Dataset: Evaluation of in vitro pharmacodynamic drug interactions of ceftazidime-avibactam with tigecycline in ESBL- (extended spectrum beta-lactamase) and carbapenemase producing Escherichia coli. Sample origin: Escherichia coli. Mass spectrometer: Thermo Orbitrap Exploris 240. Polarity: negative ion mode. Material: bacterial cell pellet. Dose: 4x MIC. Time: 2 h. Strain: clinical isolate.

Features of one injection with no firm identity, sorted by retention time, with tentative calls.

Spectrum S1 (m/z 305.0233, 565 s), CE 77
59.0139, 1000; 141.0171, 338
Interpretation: Probably not a sample metabolite as such: salt cluster ion, C8H12O8Na3-. This scan alone may not settle the call. Confidence 0.95.

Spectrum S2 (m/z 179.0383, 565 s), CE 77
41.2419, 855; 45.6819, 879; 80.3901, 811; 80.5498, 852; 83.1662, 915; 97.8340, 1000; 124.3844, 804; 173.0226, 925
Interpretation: Ion formula probably C6H11O4S-. This scan alone may not settle the call. Some main peaks are unassigned, so the spectrum may be mixed.

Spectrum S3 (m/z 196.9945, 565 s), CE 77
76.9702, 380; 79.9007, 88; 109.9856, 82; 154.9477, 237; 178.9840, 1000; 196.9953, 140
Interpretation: Reads as inorganic or metal-containing ion. This scan alone may not settle the call. Confidence 0.78.

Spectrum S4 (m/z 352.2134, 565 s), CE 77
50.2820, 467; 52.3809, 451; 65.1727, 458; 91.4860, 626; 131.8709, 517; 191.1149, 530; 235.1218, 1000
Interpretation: Ion formula probably C19H30NO5-. Some main peaks are unassigned, so the spectrum may be mixed.

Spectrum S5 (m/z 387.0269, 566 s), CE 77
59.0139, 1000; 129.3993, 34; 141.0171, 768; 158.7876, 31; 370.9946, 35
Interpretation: Probably not a sample metabolite as such: salt cluster ion, C10H15O10Na4-. This scan alone may not settle the call. Confidence 0.83.

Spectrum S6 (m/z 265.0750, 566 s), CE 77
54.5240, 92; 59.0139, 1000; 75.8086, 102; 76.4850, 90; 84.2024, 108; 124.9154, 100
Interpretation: Ion formula probably C10H17O6S-. This scan alone may not settle the call. Confidence 0.86.
Fragment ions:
59.0139: C2H3O2-

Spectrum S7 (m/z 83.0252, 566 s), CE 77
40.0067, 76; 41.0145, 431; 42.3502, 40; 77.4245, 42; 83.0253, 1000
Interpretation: C3H3N2O-; most likely C3H4N2O as [M-H]-. No structure assigned. Confidence 0.98.
Structure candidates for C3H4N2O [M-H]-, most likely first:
N-cyanoacetamide, CC(=O)NC#N (0.45)
other (0.55)

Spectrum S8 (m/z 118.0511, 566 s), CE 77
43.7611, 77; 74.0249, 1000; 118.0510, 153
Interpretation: C4H8NO3-; most likely C4H9NO3 as [M-H]-. No structure assigned. This scan alone may not settle the call. Confidence 0.91.
Fragment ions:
118.0510: C4H8NO3- (precursor)
74.0249: C2H4NO2- loss of C2H4O
Structure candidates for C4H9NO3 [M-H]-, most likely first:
threonine, CC(O)C(N)C(=O)O (0.32)
O-methylserine, COCC(N)C(=O)O (0.04)
other (0.64)

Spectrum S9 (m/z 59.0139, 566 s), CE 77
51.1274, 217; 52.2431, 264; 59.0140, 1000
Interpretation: Composition C2H3O2-; not identified further. This scan alone may not settle the call.

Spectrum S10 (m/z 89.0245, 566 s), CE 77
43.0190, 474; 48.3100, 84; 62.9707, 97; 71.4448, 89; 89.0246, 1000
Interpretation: Composition C3H5O3-; not identified further. This scan alone may not settle the call. Confidence 0.98.
Fragment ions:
89.0246: C3H5O3- (precursor)
43.0190: C2H3O- loss of CH2O2

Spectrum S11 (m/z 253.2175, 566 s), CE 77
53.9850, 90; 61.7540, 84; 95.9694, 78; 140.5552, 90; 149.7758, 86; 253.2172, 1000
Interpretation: Composition C16H29O2-; not identified further. This scan alone may not settle the call.

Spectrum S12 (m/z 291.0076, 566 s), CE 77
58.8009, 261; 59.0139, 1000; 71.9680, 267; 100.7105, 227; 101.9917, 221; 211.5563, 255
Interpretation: C7H14Cl2N2O4P-; most likely C7H15Cl2N2O4P as [M-H]-. No structure assigned. Some main peaks are unassigned, so the spectrum may be mixed.

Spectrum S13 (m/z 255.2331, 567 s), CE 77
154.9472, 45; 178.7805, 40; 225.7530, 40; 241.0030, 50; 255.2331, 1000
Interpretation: Composition C16H31O2-; not identified further.

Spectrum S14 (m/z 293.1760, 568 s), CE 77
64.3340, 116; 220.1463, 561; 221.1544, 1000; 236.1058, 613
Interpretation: C17H25O4-; most likely C17H26O4 as [M-H]-. No structure assigned. Confidence 0.98.
Fragment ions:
236.1058: C13H16O4-•
221.1544: C14H21O2- loss of C3H4O2
220.1463: C14H20O2-•
Structure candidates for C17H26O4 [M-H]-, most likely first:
CC(C)(C)C1=CC(O)(CCC(=O)O)C=C(C(C)(C)C)C1=O (0.36)
CCOC(=O)C1=CC(O)(C(C)(C)C)C(=O)C(C(C)(C)C)=C1 (0.04)
(3,5-ditert-butyl-4-hydroxyphenyl) 3-hydroxypropanoate, CC(C)(C)c1cc(OC(=O)CCO)cc(C(C)(C)C)c1O (0.04)
other (0.56)

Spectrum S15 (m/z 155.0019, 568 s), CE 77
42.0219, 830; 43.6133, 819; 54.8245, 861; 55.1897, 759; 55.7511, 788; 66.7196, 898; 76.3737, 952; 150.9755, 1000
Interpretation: Ion formula probably C3H7O5S-. This scan alone may not settle the call. Some main peaks are unassigned, so the spectrum may be mixed.

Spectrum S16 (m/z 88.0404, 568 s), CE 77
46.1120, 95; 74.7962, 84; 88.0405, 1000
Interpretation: Composition C3H6NO2-; not identified further. This scan alone may not settle the call.

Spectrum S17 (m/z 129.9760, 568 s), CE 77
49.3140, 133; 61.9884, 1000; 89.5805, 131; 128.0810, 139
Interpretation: Probably not a sample metabolite as such: salt cluster ion, CHNO5Na-. This scan alone may not settle the call. Confidence 0.95.

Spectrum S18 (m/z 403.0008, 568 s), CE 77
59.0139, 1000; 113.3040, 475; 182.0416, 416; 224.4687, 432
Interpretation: Probably not a sample metabolite as such: salt cluster ion, C10H15O10Na3K-. This scan alone may not settle the call. Confidence 0.94.

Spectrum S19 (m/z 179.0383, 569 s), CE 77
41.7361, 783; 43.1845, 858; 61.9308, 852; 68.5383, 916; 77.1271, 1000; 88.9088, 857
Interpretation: Ion formula probably C6H11O4S-. This scan alone may not settle the call. Some main peaks are unassigned, so the spectrum may be mixed.

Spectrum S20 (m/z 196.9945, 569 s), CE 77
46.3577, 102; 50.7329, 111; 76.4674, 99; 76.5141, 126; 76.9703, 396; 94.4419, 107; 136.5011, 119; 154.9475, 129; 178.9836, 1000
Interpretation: Reads as inorganic or metal-containing ion. This scan alone may not settle the call. Confidence 0.78.

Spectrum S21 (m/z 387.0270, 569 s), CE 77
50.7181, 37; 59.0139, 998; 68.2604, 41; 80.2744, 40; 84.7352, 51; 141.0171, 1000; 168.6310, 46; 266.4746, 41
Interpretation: Probably not a sample metabolite as such: salt cluster ion, C10H15O10Na4-. Confidence 0.95.

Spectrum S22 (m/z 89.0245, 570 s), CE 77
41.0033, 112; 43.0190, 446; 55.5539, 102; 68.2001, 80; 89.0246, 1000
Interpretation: Composition C3H5O3-; not identified further. Confidence 1.00.
Fragment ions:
89.0246: C3H5O3- (precursor)
43.0190: C2H3O- loss of CH2O2
41.0033: C2HO- loss of CH4O2

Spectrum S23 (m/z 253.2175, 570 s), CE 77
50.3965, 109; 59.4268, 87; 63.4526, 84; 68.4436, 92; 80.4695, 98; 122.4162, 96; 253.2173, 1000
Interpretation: Composition C16H29O2-; not identified further. This scan alone may not settle the call.

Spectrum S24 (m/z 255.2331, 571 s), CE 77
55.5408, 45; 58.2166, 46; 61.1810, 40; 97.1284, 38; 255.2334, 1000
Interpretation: Ion formula probably C16H31O2-. This scan alone may not settle the call.

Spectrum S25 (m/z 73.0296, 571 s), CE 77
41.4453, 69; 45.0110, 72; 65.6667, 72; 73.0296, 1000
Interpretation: Ion formula probably C3H5O2-. This scan alone may not settle the call.

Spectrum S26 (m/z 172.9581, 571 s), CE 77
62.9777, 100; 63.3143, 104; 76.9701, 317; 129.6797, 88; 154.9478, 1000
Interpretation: Ion formula probably C2H5O5S2-. This scan alone may not settle the call. Confidence 0.84.
Fragment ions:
154.9478: C2H3O4S2- loss of H2O
76.9701: CHO2S- loss of CH4O3S

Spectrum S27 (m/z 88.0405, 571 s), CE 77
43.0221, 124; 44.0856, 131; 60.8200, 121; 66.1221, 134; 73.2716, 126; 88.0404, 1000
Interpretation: Composition C3H6NO2-; not identified further. This scan alone may not settle the call.

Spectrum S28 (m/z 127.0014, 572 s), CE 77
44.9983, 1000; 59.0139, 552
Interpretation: Probably not a sample metabolite as such: salt cluster ion, C3H4O4Na-. Confidence 0.97.

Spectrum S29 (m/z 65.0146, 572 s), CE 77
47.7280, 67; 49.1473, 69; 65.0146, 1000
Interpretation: Ion formula probably C3HN2-. This scan alone may not settle the call.

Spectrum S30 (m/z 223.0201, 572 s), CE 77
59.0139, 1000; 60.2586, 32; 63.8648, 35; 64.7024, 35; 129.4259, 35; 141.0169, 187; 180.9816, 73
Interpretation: Probably not a sample metabolite as such: salt cluster ion, C6H9O6Na2-. Confidence 0.97.

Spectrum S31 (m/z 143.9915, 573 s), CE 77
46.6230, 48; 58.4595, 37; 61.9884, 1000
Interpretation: Probably not a sample metabolite as such: salt cluster ion, C2H3NO5Na-. This scan alone may not settle the call. Confidence 0.95.

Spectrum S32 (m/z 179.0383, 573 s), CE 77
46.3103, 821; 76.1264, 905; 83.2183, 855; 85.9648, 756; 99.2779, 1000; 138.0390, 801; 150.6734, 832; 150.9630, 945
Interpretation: Ion formula probably C6H11O4S-. This scan alone may not settle the call. Some main peaks are unassigned, so the spectrum may be mixed.

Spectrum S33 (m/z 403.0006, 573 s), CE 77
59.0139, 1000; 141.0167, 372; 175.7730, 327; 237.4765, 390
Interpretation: Probably not a sample metabolite as such: salt cluster ion, C8H15O12PNa3-. Confidence 0.97.

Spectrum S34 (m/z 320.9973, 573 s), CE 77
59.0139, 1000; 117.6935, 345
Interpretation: Probably not a sample metabolite as such: salt cluster ion, C8H12O8Na2K-. This scan alone may not settle the call. Confidence 0.95.
